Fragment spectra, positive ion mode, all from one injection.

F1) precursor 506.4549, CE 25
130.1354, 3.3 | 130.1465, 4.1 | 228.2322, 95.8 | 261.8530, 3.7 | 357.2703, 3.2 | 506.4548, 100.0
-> Tentative composition C30H61NNaO3+. This ion alone may not settle the call. tR 5.9 min.

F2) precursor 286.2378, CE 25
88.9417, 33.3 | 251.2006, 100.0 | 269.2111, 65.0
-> Tentative composition C16H32NO3+. A better scan would help confirm this. tR 5.9 min.

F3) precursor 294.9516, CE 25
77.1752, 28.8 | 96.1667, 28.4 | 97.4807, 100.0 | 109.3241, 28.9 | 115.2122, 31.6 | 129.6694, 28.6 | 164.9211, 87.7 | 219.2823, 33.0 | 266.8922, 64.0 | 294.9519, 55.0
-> Reads as inorganic or metal-containing ion. A better scan would help confirm this. Estimated probability 0.78. The spectrum may be mixed. tR 5.9 min.

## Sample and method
Species: Homo sapiens
MS platform: Thermo Q Exactive Orbitrap
Material: renal cancer cells
Medium: DMEM with 10% fetal bovine serum
Strain: RCC4
Genotype: STBD1 knockdown (shSTBD1)
Extract: methanol-chloroform lipid extraction
Method: positive ion mode
Project: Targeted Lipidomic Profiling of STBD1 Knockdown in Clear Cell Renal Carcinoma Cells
